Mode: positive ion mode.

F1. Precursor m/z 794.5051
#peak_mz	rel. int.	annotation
120.081	1.00	C8H10N+
188.143	0.56	C13H18N+
749.484	0.40	C43H65N4O7+ (loss of CH3NO)
319.202	0.29	C18H27N2O3+
403.295	0.21	C24H39N2O3+
387.265	0.12	C23H35N2O3+
86.097	0.12	C5H12N+
415.259	0.11	C24H35N2O4+
256.227	0.11	C15H30NO2+
602.417	0.09
234.148	0.09	C14H20NO2+
302.175	0.07	C18H24NO3+
234.112	0.05	C13H16NO3+
386.267	0.05	C24H36NO3+
105.070	0.05	C8H9+
499.356	0.05
630.416	0.03
347.196	0.03
777.478	0.03
154.158	0.03
216.139	0.03
502.335	0.03
103.054	0.02
172.133	0.02
166.086	0.02
94.117	0.02
210.778	0.02
Annotation?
Likely formula C44H64N4O8 ([M+NH4]+, ion C44H68N5O8+). Retention time: 7.8 min.

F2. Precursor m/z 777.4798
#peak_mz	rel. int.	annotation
120.081	1.00	C8H10N+
188.143	0.60	C13H18N+
749.483	0.24	C43H65N4O7+ (loss of CO)
319.202	0.23	C18H27N2O3+
403.295	0.13	C24H39N2O3+
86.096	0.13	C5H12N+
415.259	0.11	C24H35N2O4+
256.226	0.10	C15H30NO2+
387.264	0.09	C23H35N2O3+
302.175	0.09	C18H24NO3+
234.148	0.07	C14H20NO2+
105.070	0.06	C8H9+
499.354	0.06
234.112	0.05	C13H16NO3+
386.269	0.05	C24H36NO3+
347.197	0.04	C19H27N2O4+
216.139	0.04
471.361	0.03
172.134	0.03
602.416	0.03
238.216	0.02
132.081	0.02
431.289	0.02
Best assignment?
Likely formula C44H64N4O8 ([M+H]+, ion C44H65N4O8+). Retention time: 7.8 min.

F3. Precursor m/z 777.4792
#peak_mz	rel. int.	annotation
120.081	1.00	C8H10N+
188.143	0.42	C13H18N+
749.482	0.24	C43H65N4O7+ (loss of CO)
305.187	0.19	C17H25N2O3+
417.311	0.13	C25H41N2O3+
86.096	0.12	C5H12N+
373.251	0.10	C27H33O+
105.070	0.10	C8H9+
401.244	0.09	C23H33N2O4+
288.159	0.08	C17H22NO3+
319.203	0.08	C18H27N2O3+
234.149	0.06	C14H20NO2+
270.240	0.06
470.453	0.05
130.065	0.05	C9H8N+
774.896	0.04
Identity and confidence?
Tentative composition C44H65N4O8+. This scan alone may not settle the call. Retention time: 7.9 min.

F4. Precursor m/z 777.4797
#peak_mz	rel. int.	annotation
120.081	1.00	C8H10N+
174.128	0.41	C12H16N+
188.143	0.29	C13H18N+
305.187	0.24	C17H25N2O3+
749.484	0.24	C43H65N4O7+ (loss of CO)
417.311	0.20	C25H41N2O3+
359.233	0.13	C21H31N2O3+
387.228	0.09	C22H31N2O4+
274.145	0.09	C16H20NO3+
270.242	0.08	C16H32NO2+
105.070	0.07	C8H9+
602.420	0.06	C39H56NO4+
283.691	0.05
220.098	0.05	C12H14NO3+
581.036	0.05
86.097	0.05	C5H12N+
139.921	0.04
91.864	0.04
313.933	0.04
Which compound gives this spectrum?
Tentative composition C44H65N4O8+. Retention time: 8.0 min.

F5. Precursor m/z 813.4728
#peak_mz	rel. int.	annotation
813.478	1.00	precursor
311.136	0.12
313.273	0.11	C19H37O3+
411.190	0.09
314.276	0.09
552.504	0.08
188.068	0.08	C9H11NNaO2+
741.417	0.07	C41H58N4NaO7+ (loss of C4H8O)
671.340	0.06	C36H48N4NaO7+
453.268	0.06
500.500	0.05
506.765	0.04
306.084	0.04	C15H13N3NaO3+
707.850	0.04
707.493	0.04
481.262	0.04
540.277	0.04	C34H38NO5+
326.763	0.04
248.289	0.03
What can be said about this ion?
Tentative composition C45H66N4NaO8+. This ion alone may not settle the call. Retention time: 8.0 min.

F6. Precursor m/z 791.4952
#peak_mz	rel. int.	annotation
120.081	1.00	C8H10N+
188.143	0.62	C13H18N+
763.500	0.25	C44H67N4O7+ (loss of CO)
319.201	0.23	C18H27N2O3+
417.311	0.16	C25H41N2O3+
86.097	0.14	C5H12N+
270.243	0.12	C16H32NO2+
387.264	0.09	C23H35N2O3+
105.070	0.08	C8H9+
234.149	0.08	C14H20NO2+
415.259	0.08	C24H35N2O4+
513.366	0.07
216.139	0.05	C14H18NO+
234.112	0.04	C13H16NO3+
485.376	0.04
501.127	0.03
302.176	0.03
347.196	0.03
696.277	0.03
196.128	0.03
281.167	0.03
369.826	0.03
222.153	0.03
214.922	0.03
Identity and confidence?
Tentative composition C45H67N4O8+. Retention time: 8.2 min.

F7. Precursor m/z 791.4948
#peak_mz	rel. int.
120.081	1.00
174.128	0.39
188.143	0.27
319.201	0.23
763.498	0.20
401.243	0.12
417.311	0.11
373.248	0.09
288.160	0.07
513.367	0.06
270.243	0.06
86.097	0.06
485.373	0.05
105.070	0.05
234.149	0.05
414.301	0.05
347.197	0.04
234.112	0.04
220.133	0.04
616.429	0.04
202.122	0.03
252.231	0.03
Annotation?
Precursor loses CO to 763.498. Low-mass fragments fit 174.128 C12H16N+, 120.081 C8H10N+, 105.070 C8H9+, 86.097 C5H12N+. Possible markers: 120.081 (phenylalanine immonium). Retention time: 8.3 min.

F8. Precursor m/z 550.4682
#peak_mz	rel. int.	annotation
97.101	1.00	C7H13+
111.117	0.66	C8H15+
83.086	0.50	C6H11+
125.133	0.24	C9H17+
85.101	0.21	C6H13+
353.376	0.15	C24H49O+
139.148	0.08	C10H19+
81.070	0.06	C6H9+
99.117	0.06	C7H15+
153.164	0.05	C11H21+
167.179	0.04	C12H23+
95.085	0.04	C7H11+
206.108	0.04
81.948	0.04
99.987	0.04
151.917	0.04
228.232	0.04
167.926	0.04
87.112	0.03
What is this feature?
Likely formula C30H60O7 ([M+NH4]+, ion C30H64NO7+). Retention time: 8.3 min.

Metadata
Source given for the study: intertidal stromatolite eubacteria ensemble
Instrument: Q Exactive
Preparation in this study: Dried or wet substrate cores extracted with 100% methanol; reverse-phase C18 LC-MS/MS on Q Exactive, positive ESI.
Run details: core depth: bottom; time: day 1; setting: Middle of pool; method: C18 reverse phase, positive ESI, Q Exactive; extract: methanol (100%); material: stromatolite substrate core
Project: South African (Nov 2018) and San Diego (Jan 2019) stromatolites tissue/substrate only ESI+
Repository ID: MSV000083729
